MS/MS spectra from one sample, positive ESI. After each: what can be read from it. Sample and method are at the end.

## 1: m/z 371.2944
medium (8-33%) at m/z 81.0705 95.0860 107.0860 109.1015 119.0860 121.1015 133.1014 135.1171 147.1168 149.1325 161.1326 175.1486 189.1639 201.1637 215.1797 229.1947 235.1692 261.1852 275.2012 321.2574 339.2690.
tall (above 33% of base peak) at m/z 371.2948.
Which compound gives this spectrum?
[M+H-2H2O]+ of C25H42O4; probably Methyl Deoxycholate, COC(=O)CCC(C)C1CCC2C3CCC4CC(O)CCC4(C)C3CC(O)C12C or a near isomer. Class: Steroids and steroid derivatives. Elutes at 6.5 min.
Structure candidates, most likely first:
  Methyl Deoxycholate, COC(=O)CCC(C)C1CCC2C3CCC4CC(O)CCC4(C)C3CC(O)C12C as [M+H-2H2O]+ (0.48)
  COC(=O)CCC(C)C1CCC2C3C(O)CC4CC(O)CCC4(C)C3CCC12C as [M+H-2H2O]+ (0.06)
  COC(=O)CCC(C)C1CCC2C3CCC4C=CCCC4(C)C3CC(O)C12C as [M+H-H2O]+ (0.05)
  COC(=O)CCC(C)C1CCC2C3CCC4CC(O)CCC4(C)C3C(O)CC12C as [M+H-2H2O]+ (0.05)
  CC(CCC(=O)O)C1(C)CCC2C3C(O)CC4CC(O)CCC4(C)C3CCC21C as [M+H-2H2O]+ (0.03)
  other (0.33)
Peak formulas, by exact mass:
  81.0705: C6H9+
  95.0860: C7H11+
  107.0860: C8H11+
  109.1015: C8H13+
  119.0860: C9H11+
  133.1014: C10H13+
  135.1171: C10H15+
  147.1168: C11H15+
  149.1325: C11H17+
  161.1326: C12H17+
  175.1486: C13H19+ (C12H20O2 lost)
  189.1639: C14H21+ (C11H18O2 lost)
  201.1637: C15H21+ (C10H18O2 lost)
  215.1797: C16H23+ (C9H16O2 lost)
  229.1947: C17H25+ (C8H14O2 lost)
  235.1692: C15H23O2+ (C10H16 lost)
  261.1852: C17H25O2+ (C8H14 lost)
  275.2012: C18H27O2+ (C7H12 lost)
  321.2574: C24H33+ (CH6O2 lost)
  339.2690: C24H35O+ (CH4O lost)
  371.2948: precursor

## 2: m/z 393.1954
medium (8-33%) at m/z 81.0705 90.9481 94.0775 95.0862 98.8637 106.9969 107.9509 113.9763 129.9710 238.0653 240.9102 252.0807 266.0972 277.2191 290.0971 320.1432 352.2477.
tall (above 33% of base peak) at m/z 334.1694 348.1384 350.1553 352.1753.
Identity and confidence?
Mass differences fit C2H7N to 348.1384. By mass alone: 95.0862 C7H11+, 81.0705 C6H9+. Elutes at 6.3 min.

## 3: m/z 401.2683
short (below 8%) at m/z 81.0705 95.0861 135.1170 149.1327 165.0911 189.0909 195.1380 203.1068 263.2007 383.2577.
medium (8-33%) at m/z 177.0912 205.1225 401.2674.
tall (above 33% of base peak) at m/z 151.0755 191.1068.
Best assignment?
Tentatively 11'-carboxy-gamma-tocotrienol, CC(=CCCC1(C)CCc2cc(O)c(C)c(C)c2O1)CCC=C(C)CCC(=O)O (C25H36O4, [M+H]+). Elutes at 6.7 min.
Structure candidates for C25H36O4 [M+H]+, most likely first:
  11'-carboxy-gamma-tocotrienol, CC(=CCCC1(C)CCc2cc(O)c(C)c(C)c2O1)CCC=C(C)CCC(=O)O (0.58)
  other (0.42)
Peak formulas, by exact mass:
  95.0861: C7H11+
  135.1170: C10H15+
  149.1327: C11H17+
  151.0755: C9H11O2+
  177.0912: C11H13O2+
  191.1068: C12H15O2+
  205.1225: C13H17O2+ (C12H20O2 lost)
  263.2007: C17H27O2+ (C8H10O2 lost)
  401.2674: precursor

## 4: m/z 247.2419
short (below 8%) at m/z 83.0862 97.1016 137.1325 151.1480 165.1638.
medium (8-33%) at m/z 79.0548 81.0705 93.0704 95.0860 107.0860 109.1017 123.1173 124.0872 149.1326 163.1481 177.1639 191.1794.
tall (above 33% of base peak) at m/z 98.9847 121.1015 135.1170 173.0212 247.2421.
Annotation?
Ion formula C18H31+; adduct and structure open. Elutes at 6.7 min.
Structure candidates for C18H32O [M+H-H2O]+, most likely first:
  octadeca-7,9,12-trien-6-ol, CCCCCC=CCC=CC=CC(O)CCCCC (0.14)
  other (0.86)
Peak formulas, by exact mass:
  79.0548: C6H7+ (C12H24 lost)
  81.0705: C6H9+ (C12H22 lost)
  83.0862: C6H11+ (C12H20 lost)
  93.0704: C7H9+ (C11H22 lost)
  95.0860: C7H11+ (C11H20 lost)
  107.0860: C8H11+ (C10H20 lost)
  109.1017: C8H13+ (C10H18 lost)
  123.1173: C9H15+ (C9H16 lost)
  135.1170: C10H15+ (C8H16 lost)
  137.1325: C10H17+ (C8H14 lost)
  149.1326: C11H17+ (C7H14 lost)
  151.1480: C11H19+ (C7H12 lost)
  163.1481: C12H19+ (C6H12 lost)
  165.1638: C12H21+ (C6H10 lost)
  177.1639: C13H21+ (C5H10 lost)
  191.1794: C14H23+ (C4H8 lost)
  247.2421: precursor

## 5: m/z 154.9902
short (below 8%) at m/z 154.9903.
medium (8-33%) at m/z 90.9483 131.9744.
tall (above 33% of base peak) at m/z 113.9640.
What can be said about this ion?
Reads as inorganic or metal-containing ion. Elutes at 6.8 min.

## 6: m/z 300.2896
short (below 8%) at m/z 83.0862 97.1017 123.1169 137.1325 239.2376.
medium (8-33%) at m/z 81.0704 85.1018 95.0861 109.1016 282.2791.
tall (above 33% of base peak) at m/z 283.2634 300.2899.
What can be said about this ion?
[M+H]+ of C18H37NO2; probably Palmitoylethanolamide, CCCCCCCCCCCCCCCC(=O)NCCO or a near isomer. Class: Organonitrogen compounds. Elutes at 6.8 min.
Structure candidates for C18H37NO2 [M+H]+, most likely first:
  Palmitoylethanolamide, CCCCCCCCCCCCCCCC(=O)NCCO (0.76)
  2-aminoethyl hexadecanoate, CCCCCCCCCCCCCCCC(=O)OCCN (0.04)
  other (0.20)
Peak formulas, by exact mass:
  81.0704: C6H9+
  83.0862: C6H11+
  85.1018: C6H13+
  95.0861: C7H11+
  97.1017: C7H13+
  109.1016: C8H13+ (C10H25NO2 lost)
  123.1169: C9H15+ (C9H23NO2 lost)
  282.2791: C18H36NO+ (H2O lost)
  283.2634: C18H35O2+ (NH3 lost)
  300.2899: precursor

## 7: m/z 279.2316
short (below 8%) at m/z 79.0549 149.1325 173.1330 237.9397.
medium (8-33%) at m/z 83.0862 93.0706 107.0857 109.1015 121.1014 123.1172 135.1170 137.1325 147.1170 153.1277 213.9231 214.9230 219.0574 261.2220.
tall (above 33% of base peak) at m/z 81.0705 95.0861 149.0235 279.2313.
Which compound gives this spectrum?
Ion formula C18H31O2+; adduct and structure open. Class: Fatty Acyls. Elutes at 6.7 min.
Peak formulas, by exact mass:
  79.0549: C6H7+
  81.0705: C6H9+ (C12H22O2 lost)
  83.0862: C6H11+ (C12H20O2 lost)
  93.0706: C7H9+ (C11H22O2 lost)
  95.0861: C7H11+ (C11H20O2 lost)
  107.0857: C8H11+ (C10H20O2 lost)
  109.1015: C8H13+ (C10H18O2 lost)
  123.1172: C9H15+ (C9H16O2 lost)
  135.1170: C10H15+ (C8H16O2 lost)
  137.1325: C10H17+ (C8H14O2 lost)
  147.1170: C11H15+ (C7H16O2 lost)
  149.1325: C11H17+ (C7H14O2 lost)
  153.1277: C10H17O+ (C8H14O lost)
  261.2220: C18H29O+ (H2O lost)
  279.2313: precursor

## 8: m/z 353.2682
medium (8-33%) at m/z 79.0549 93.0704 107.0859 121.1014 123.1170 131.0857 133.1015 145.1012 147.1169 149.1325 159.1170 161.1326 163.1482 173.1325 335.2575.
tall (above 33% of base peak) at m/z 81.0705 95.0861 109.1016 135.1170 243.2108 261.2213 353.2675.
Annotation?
Tentatively the lipid MG 18:3 (C21H36O4, [M+H]+). Elutes at 6.7 min.
Peak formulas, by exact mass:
  79.0549: C6H7+
  81.0705: C6H9+
  93.0704: C7H9+
  95.0861: C7H11+
  107.0859: C8H11+
  109.1016: C8H13+
  123.1170: C9H15+
  131.0857: C10H11+
  133.1015: C10H13+
  135.1170: C10H15+
  145.1012: C11H13+
  147.1169: C11H15+
  149.1325: C11H17+
  159.1170: C12H15+ (C9H22O4 lost)
  161.1326: C12H17+ (C9H20O4 lost)
  163.1482: C12H19+ (C9H18O4 lost)
  173.1325: C13H17+ (C8H20O4 lost)
  243.2108: C18H27+ (C3H10O4 lost)
  261.2213: C18H29O+ (C3H8O3 lost)
  353.2675: precursor

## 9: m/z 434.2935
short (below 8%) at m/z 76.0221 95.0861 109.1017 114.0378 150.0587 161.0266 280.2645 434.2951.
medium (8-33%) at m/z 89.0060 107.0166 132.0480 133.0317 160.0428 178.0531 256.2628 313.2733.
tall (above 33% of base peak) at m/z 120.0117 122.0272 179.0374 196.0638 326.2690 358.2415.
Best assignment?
[M+H]+ of C22H43NO5S; a weak lead is CCCCCCCCCCCCCCCC(=O)NC(CSCC(O)CO)C(=O)O or something close to it. Class: Carboxylic acids and derivatives. Elutes at 6.5 min.
Structure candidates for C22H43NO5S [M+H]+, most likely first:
  CCCCCCCCCCCCCCCC(=O)NC(CSCC(O)CO)C(=O)O (0.50)
  CCCCCCCCCCCCCCCC(=O)NC(CSC(CO)CO)C(=O)O (0.09)
  other (0.41)
Peak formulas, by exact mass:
  76.0221: C2H6NS+
  89.0060: C3H5OS+
  95.0861: C7H11+
  107.0166: C3H7O2S+
  109.1017: C8H13+
  114.0378: C5H8NS+
  120.0117: C3H6NO2S+
  122.0272: C3H8NO2S+
  132.0480: C5H10NOS+
  133.0317: C5H9O2S+
  150.0587: C5H12NO2S+
  160.0428: C6H10NO2S+
  161.0266: C6H9O3S+
  178.0531: C6H12NO3S+
  179.0374: C6H11O4S+
  196.0638: C6H14NO4S+
  280.2645: C18H34NO+ (C4H10O4S lost)
  326.2690: C19H36NO3+ (C3H8O2S lost)
  358.2415: C19H36NO3S+ (C3H8O2 lost)
  434.2951: precursor

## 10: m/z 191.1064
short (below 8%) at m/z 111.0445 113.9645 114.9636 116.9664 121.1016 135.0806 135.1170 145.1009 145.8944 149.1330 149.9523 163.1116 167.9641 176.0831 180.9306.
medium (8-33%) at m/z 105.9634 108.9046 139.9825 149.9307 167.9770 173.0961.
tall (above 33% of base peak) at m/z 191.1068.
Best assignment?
Best ion formula, uncertain: C12H15O2+. May be an in-source fragment. Elutes at 6.7 min.

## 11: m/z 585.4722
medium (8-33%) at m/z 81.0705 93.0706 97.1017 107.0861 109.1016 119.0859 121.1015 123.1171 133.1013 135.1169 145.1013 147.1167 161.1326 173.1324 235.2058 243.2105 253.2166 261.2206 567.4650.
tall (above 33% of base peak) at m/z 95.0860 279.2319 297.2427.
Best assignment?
Best ion formula, uncertain: C34H65O7+. Elutes at 6.8 min.
Peak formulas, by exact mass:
  81.0705: C6H9+
  93.0706: C7H9+
  95.0860: C7H11+
  97.1017: C7H13+
  107.0861: C8H11+
  109.1016: C8H13+
  119.0859: C9H11+
  123.1171: C9H15+
  133.1013: C10H13+
  135.1169: C10H15+
  145.1013: C11H13+
  147.1167: C11H15+
  161.1326: C12H17+
  173.1324: C13H17+
  235.2058: C16H27O+
  243.2105: C18H27+
  253.2166: C16H29O2+
  279.2319: C18H31O2+
  297.2427: C18H33O3+
  567.4650: C34H63O6+ (H2O lost)

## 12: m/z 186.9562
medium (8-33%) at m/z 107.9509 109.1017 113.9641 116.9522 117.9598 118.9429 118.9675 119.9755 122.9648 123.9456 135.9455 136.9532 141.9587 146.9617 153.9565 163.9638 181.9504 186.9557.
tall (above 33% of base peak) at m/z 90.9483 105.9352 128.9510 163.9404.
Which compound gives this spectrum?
Reads as inorganic or metal-containing ion. Elutes at 6.4 min.

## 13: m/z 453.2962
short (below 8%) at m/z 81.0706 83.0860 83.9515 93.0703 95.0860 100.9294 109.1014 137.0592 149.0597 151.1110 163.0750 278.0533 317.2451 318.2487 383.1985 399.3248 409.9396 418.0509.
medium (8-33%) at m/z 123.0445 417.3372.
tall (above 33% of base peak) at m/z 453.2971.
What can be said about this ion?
By mass alone: 123.0445 C7H7O2+, 109.1014 C8H13+, 95.0860 C7H11+, 93.0703 C7H9+, 83.0860 C6H11+, 81.0706 C6H9+. Elutes at 6.4 min.

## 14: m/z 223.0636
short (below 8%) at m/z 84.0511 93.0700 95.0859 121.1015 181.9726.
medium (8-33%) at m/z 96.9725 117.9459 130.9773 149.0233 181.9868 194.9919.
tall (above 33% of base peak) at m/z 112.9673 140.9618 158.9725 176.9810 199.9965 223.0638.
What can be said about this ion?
By mass alone: 95.0859 C7H11+, 93.0700 C7H9+. Elutes at 6.6 min.

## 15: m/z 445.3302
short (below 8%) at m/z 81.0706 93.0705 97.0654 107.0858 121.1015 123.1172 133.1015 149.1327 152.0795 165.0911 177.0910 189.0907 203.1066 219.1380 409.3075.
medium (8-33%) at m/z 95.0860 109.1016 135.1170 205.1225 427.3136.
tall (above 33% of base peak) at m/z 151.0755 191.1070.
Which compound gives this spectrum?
Likely formula C28H44O4 ([M+H]+, ion C28H45O4+). Class: Prenol lipids. Elutes at 6.7 min.
Peak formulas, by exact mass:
  81.0706: C6H9+
  93.0705: C7H9+
  95.0860: C7H11+
  97.0654: C6H9O+
  107.0858: C8H11+
  109.1016: C8H13+
  123.1172: C9H15+
  133.1015: C10H13+
  135.1170: C10H15+
  149.1327: C11H17+
  151.0755: C9H11O2+
  165.0911: C10H13O2+
  177.0910: C11H13O2+
  189.0907: C12H13O2+
  191.1070: C12H15O2+
  203.1066: C13H15O2+
  205.1225: C13H17O2+
  219.1380: C14H19O2+

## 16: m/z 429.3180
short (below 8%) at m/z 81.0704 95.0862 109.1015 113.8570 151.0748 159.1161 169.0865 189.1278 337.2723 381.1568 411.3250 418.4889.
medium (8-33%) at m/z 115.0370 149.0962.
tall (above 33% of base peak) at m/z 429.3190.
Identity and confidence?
Likely formula C22H46O6 ([M+Na]+, ion C22H46NaO6+). Elutes at 6.5 min.
Peak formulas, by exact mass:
  95.0862: C7H11+
  115.0370: C3H8NaO3+
  149.0962: C10H13O+
  151.0748: C9H11O2+
  189.1278: C13H17O+
  337.2723: C19H38NaO3+ (C3H8O3 lost)
  429.3190: precursor

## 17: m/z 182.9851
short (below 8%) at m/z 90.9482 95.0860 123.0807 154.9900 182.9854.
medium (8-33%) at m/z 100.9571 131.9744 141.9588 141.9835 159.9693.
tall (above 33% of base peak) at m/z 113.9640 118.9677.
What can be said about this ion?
Reads as inorganic or metal-containing ion. Elutes at 6.2 min.

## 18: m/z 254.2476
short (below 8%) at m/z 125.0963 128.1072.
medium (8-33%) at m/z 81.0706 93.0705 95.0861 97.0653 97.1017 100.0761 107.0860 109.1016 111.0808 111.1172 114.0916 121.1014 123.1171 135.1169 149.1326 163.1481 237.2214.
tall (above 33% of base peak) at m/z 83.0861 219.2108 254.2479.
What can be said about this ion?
Likely formula C16H31NO ([M+H]+, ion C16H32NO+). Class: Fatty Acyls. Elutes at 6.7 min.
Peak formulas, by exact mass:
  81.0706: C6H9+ (C10H23NO lost)
  83.0861: C6H11+ (C10H21NO lost)
  93.0705: C7H9+ (C9H23NO lost)
  95.0861: C7H11+ (C9H21NO lost)
  97.0653: C6H9O+ (C10H23N lost)
  97.1017: C7H13+ (C9H19NO lost)
  100.0761: C5H10NO+ (C11H22 lost)
  107.0860: C8H11+ (C8H21NO lost)
  109.1016: C8H13+ (C8H19NO lost)
  111.0808: C7H11O+ (C9H21N lost)
  111.1172: C8H15+ (C8H17NO lost)
  114.0916: C6H12NO+ (C10H20 lost)
  123.1171: C9H15+ (C7H17NO lost)
  125.0963: C8H13O+ (C8H19N lost)
  128.1072: C7H14NO+ (C9H18 lost)
  135.1169: C10H15+ (C6H17NO lost)
  219.2108: C16H27+ (H2O + NH3 lost)
  237.2214: C16H29O+ (NH3 lost)
  254.2479: precursor

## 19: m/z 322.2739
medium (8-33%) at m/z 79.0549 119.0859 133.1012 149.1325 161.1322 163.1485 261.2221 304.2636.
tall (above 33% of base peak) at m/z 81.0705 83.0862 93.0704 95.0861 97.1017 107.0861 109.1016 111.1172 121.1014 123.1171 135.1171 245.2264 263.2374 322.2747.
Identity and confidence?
Tentatively the lipid NAE 18:3 (C20H35NO2, [M+H]+). Elutes at 6.3 min.
Peak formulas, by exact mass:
  79.0549: C6H7+
  81.0705: C6H9+
  83.0862: C6H11+
  93.0704: C7H9+
  95.0861: C7H11+
  97.1017: C7H13+
  107.0861: C8H11+
  109.1016: C8H13+
  111.1172: C8H15+
  119.0859: C9H11+
  123.1171: C9H15+ (C11H21NO2 lost)
  133.1012: C10H13+ (C10H23NO2 lost)
  135.1171: C10H15+ (C10H21NO2 lost)
  149.1325: C11H17+ (C9H19NO2 lost)
  161.1322: C12H17+ (C8H19NO2 lost)
  163.1485: C12H19+ (C8H17NO2 lost)
  245.2264: C18H29+ (C2H7NO2 lost)
  261.2221: C18H29O+ (C2H7NO lost)
  263.2374: C18H31O+ (C2H5NO lost)
  304.2636: C20H34NO+ (H2O lost)
  322.2747: precursor

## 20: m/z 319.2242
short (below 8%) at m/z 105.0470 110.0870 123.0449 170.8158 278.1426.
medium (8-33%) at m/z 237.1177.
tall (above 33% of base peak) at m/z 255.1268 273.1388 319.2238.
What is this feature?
Ion formula C18H32NaO3+; adduct and structure open. This ion alone may not settle the call. Some main peaks are unassigned, so the spectrum may be mixed. Elutes at 6.7 min.

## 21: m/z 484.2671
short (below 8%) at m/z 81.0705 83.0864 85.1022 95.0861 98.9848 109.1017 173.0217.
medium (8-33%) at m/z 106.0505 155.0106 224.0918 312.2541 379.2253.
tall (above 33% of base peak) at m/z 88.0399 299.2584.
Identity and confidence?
Tentatively the lipid LPS 15:0 (C21H42NO9P, [M+H]+). Elutes at 6.3 min.
Peak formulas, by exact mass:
  81.0705: C6H9+
  88.0399: C3H6NO2+
  95.0861: C7H11+
  98.9848: H4O4P+
  106.0505: C3H8NO3+
  109.1017: C8H13+
  155.0106: C3H8O5P+
  224.0918: C11H14NO4+
  299.2584: C18H35O3+ (C3H8NO6P lost)
  312.2541: C18H34NO3+ (C3H9O6P lost)
  379.2253: C18H36O6P+ (C3H7NO3 lost)

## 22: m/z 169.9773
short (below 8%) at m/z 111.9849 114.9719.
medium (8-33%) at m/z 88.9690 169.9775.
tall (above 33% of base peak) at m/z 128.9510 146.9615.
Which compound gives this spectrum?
Reads as inorganic or metal-containing ion. Elutes at 6.2 min.

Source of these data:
Source: Mus musculus
Acquired on: Q Exactive
Extract: methanol-water (4:1)
Diet phase: returned to normal diet
Method: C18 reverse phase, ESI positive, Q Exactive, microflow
Time: day 0
Treatment: iron-deficient diet
Health: healthy
Material: feces
Dataset: 09182020 Mouse diet study microflow
Accession: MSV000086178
